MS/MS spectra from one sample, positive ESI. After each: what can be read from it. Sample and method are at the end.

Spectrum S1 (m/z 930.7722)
531.401; 39 (C33H55O5+) | 575.499; 153 (C37H67O4+) | 601.516; 97 (C39H69O4+) | 603.530; 46 | 605.474; 108 (C37H65O6+) | 613.477; 85 | 615.495; 46 (C39H67O5+) | 629.474; 191 (C39H65O6+) | 631.488; 74 (C39H67O6+) | 739.630; 78 | 867.702; 38 (C55H95O7+ loss of C2H9NO) | 877.723; 45 (C57H97O6+ loss of 2 H2O + NH3) | 885.712; 46 (C55H97O8+ loss of C2H7N) | 895.733; 131 (C57H99O7+ loss of H2O + NH3) | 901.681; 63 | 901.745; 43 (C56H101O8+ loss of CH3N) | 902.721; 733 | 930.772; 999 (precursor)
Annotation: Best ion formula, uncertain: C57H104NO8+. Likely class: Glycerolipids. This scan alone may not settle the call. (p = 0.86). Eluted at 8.8 min.

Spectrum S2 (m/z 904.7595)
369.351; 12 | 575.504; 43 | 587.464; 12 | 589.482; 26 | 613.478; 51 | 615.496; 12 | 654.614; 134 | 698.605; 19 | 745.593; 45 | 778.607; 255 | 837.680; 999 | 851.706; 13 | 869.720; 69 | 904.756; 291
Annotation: Ion formula C55H102NO8+; adduct and structure open. Eluted at 8.5 min.

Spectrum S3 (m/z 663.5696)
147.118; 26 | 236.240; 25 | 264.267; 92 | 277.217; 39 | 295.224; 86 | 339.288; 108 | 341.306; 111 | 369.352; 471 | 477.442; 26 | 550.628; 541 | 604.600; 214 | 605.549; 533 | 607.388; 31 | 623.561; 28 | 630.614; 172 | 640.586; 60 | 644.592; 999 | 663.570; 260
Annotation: Best ion formula, uncertain: C45H75O3+. This scan alone may not settle the call. Much of the strong signal is not assigned to this ion. Eluted at 8.5 min.

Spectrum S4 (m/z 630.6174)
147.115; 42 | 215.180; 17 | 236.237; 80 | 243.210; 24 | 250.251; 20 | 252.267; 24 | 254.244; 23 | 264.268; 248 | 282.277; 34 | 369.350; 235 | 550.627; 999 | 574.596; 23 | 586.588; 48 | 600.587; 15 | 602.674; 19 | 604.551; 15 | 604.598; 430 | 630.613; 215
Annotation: Best ion formula, uncertain: C42H80NO2+. Eluted at 8.5 min.

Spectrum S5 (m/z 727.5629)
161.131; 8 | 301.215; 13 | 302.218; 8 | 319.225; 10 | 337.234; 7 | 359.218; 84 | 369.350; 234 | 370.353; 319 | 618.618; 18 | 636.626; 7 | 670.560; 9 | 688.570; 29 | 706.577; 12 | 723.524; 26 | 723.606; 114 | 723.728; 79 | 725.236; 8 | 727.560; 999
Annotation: Best ion formula, uncertain: C47H76NaO4+. This ion alone may not settle the call. Eluted at 8.8 min.

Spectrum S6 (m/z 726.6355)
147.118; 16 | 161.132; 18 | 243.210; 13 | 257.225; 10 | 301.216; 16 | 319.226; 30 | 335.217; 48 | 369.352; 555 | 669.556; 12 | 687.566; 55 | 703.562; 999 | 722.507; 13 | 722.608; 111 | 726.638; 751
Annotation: Best ion formula, uncertain: C47H84NO4+. This scan alone may not settle the call. Eluted at 8.6 min.

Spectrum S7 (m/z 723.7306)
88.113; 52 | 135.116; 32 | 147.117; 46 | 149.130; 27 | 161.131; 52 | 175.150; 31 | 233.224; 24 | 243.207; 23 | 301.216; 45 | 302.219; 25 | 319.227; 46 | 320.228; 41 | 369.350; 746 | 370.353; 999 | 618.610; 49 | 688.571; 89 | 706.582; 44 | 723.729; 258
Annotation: Low-mass fragments fit 88.113 C5H14N+. Tentative formulas, best first: C46H95N2O3+, score 0.40. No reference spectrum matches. Eluted at 8.7 min.

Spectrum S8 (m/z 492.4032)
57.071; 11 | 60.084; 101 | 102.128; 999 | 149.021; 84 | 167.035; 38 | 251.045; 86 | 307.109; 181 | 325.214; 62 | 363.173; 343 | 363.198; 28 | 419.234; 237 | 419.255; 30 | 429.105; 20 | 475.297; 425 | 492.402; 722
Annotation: Ion formula C30H54NO4+; adduct and structure open. This scan alone may not settle the call. Eluted at 8.7 min.

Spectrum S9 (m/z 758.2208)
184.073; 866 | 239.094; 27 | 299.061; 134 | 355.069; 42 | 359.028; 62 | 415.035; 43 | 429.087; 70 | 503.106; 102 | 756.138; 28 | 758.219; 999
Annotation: Reads as siloxane background ion. (p = 0.95). Eluted at 8.6 min.

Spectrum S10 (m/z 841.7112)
184.073; 441 (C5H15NO4P+) | 185.077; 46 | 798.688; 21 | 816.702; 999 | 841.713; 301 (precursor)
Annotation: Probably SM 44:2;O2, C49H97N2O6P, as [M+H]+. This scan alone may not settle the call. (p = 0.75). Eluted at 8.6 min.

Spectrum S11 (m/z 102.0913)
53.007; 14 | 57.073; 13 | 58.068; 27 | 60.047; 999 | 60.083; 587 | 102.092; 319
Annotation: Best ion formula, uncertain: C5H12NO+. Eluted at 8.7 min.

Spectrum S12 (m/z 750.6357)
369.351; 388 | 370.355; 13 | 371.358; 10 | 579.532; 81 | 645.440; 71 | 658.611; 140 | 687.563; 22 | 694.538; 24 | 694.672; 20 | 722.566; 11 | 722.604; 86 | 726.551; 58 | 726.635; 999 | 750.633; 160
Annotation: Tentative formulas, best first: C44H84N3O6+, score 0.13; C49H84NO4+, score 0.11. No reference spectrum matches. Eluted at 8.8 min.

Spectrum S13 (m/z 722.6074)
135.117; 26 | 147.116; 42 (C11H15+) | 161.131; 43 | 243.208; 23 | 301.215; 33 | 319.226; 36 | 369.351; 999 (C27H45+) | 370.357; 22 | 478.389; 42 (C29H52NO4+) | 579.532; 276 (C37H71O4+ loss of C10H9N) | 645.440; 309 | 645.552; 34 | 658.608; 584 | 687.564; 52 | 694.537; 48 | 694.679; 96 | 705.579; 25 | 722.606; 190 (precursor)
Annotation: Likely formula C47H76O4 ([M+NH4]+, ion C47H80NO4+). Likely class: Steroids and steroid derivatives. (p = 0.92). Eluted at 8.8 min.

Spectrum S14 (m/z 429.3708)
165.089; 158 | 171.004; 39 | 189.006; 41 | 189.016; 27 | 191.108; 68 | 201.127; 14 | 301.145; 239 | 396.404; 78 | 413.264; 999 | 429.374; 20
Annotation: Best ion formula, uncertain: C29H49O2+. This scan alone may not settle the call. Much of the strong signal is not assigned to this ion. Eluted at 8.7 min.

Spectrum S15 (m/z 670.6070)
264.265; 62 (C16H35NNa+) | 277.219; 34 | 295.228; 113 (C18H31O3+) | 339.285; 97 (C19H40NaO3+) | 341.305; 100 (C21H41O3+) | 369.350; 616 | 477.435; 44 | 550.625; 460 (C38H80N+ loss of C4HNaO3) | 604.596; 192 (C38H79NNaO2+ loss of C4H2O) | 605.549; 452 | 630.614; 227 | 640.587; 121 | 644.499; 34 | 644.592; 999 (C40H79NNaO3+ loss of C2H2) | 645.548; 28 | 663.450; 58 | 663.565; 326 | 670.610; 694 (precursor)
Annotation: Best ion formula, uncertain: C42H81NNaO3+. This scan alone may not settle the call. (p = 0.65). Eluted at 8.5 min.

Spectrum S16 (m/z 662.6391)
250.250; 45 | 252.265; 21 | 262.252; 441 (C18H32N+) | 264.268; 259 (C18H34N+) | 266.285; 27 | 278.282; 98 (C19H36N+) | 280.263; 71 (C18H34NO+) | 282.278; 43 (C18H36NO+) | 413.264; 85 | 429.370; 39 | 600.609; 66 (C41H78NO+ loss of C2H6O2) | 612.606; 104 (C42H78NO+ loss of CH6O2) | 618.615; 545 (C41H80NO2+ loss of C2H4O) | 630.616; 999 (C42H80NO2+ loss of CH4O) | 636.630; 109 (C41H82NO3+ loss of C2H2) | 644.630; 154 (C43H82NO2+ loss of H2O) | 648.626; 252 (C42H82NO3+ loss of CH2) | 662.639; 50 (precursor)
Annotation: Best ion formula, uncertain: C43H84NO3+. (p = 0.69). Eluted at 8.7 min.

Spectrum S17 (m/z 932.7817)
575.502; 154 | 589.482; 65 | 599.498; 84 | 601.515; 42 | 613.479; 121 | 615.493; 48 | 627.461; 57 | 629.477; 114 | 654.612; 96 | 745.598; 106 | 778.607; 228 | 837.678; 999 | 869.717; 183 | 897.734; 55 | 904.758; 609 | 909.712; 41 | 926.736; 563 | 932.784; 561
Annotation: Best ion formula, uncertain: C57H104NO8+. The selected precursor is its M+2 isotope peak. Eluted at 8.6 min.

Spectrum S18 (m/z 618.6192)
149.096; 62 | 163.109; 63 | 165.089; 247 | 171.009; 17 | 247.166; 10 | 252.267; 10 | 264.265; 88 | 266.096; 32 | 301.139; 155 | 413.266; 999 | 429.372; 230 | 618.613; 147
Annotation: Best ion formula, uncertain: C41H80NO2+. This scan alone may not settle the call. Much of the strong signal is not assigned to this ion. Eluted at 8.7 min.

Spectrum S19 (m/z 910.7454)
184.073; 276 (C9H12O4+•) | 259.205; 18 | 595.471; 70 (C39H63O4+) | 597.482; 37 | 599.503; 42 (C39H67O4+) | 618.619; 60 (C41H80NO2+) | 630.617; 113 (C42H80NO2+) | 644.632; 40 | 648.622; 23 | 650.641; 23 | 668.652; 68 (C42H86NO4+) | 706.576; 26 | 706.680; 46 | 818.596; 21 | 818.708; 504 | 829.710; 999 (C56H93O4+ loss of CH7NO3) | 852.683; 24 | 875.709; 768 (C57H95O6+ loss of H2O + NH3)
Annotation: Best ion formula, uncertain: C57H100NO7+. Eluted at 8.7 min.

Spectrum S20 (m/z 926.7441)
489.357; 25 | 575.503; 145 | 587.467; 43 | 589.482; 72 | 599.499; 28 | 613.480; 143 | 615.498; 37 | 629.479; 56 (C39H65O6+) | 631.493; 22 | 654.615; 112 | 698.604; 29 | 745.598; 115 | 778.605; 241 | 837.681; 999 | 851.712; 42 | 869.721; 169 | 904.756; 664 | 926.744; 379 (precursor)
Annotation: Best ion formula, uncertain: C55H101NNaO8+. This ion alone may not settle the call. (p = 0.88). Eluted at 8.6 min.

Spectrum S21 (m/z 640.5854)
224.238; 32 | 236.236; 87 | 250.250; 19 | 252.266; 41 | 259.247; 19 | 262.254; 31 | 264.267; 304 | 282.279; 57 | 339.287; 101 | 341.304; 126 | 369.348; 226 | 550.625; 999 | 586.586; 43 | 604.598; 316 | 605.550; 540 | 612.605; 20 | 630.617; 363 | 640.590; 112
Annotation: Ion formula C39H78NO5+; adduct and structure open. Much of the strong signal is not assigned to this ion. Eluted at 8.5 min.

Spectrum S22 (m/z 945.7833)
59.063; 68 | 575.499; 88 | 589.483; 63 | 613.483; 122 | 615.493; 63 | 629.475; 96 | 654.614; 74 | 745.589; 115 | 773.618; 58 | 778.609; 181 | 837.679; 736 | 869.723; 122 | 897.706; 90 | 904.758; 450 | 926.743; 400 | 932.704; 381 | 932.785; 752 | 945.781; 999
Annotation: Best ion formula, uncertain: C57H105N2O8+. This ion alone may not settle the call. Eluted at 8.6 min.

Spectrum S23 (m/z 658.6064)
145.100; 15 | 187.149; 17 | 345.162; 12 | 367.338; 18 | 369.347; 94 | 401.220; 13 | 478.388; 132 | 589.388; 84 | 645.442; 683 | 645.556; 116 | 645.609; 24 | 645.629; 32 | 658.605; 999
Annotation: Best ion formula, uncertain: C41H81NNaO3+. This scan alone may not settle the call. Eluted at 8.8 min.

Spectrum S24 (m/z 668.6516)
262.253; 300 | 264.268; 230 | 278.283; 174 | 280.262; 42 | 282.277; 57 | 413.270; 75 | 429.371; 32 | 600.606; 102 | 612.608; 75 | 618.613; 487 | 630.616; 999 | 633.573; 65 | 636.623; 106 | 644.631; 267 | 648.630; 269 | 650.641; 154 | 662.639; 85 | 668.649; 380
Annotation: Losses from the precursor: H2O to 650.641, CH4O to 636.623. No confident formula. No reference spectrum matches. Eluted at 8.7 min.

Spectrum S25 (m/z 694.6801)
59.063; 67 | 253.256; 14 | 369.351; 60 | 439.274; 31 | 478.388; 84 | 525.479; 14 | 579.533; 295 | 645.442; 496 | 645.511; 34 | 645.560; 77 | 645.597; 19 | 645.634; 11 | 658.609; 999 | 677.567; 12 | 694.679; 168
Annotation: Reads as inorganic or metal-containing ion. (p = 0.80). Eluted at 8.8 min.

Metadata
Sample origin: Homo sapiens
Run details: material: plasma
Title: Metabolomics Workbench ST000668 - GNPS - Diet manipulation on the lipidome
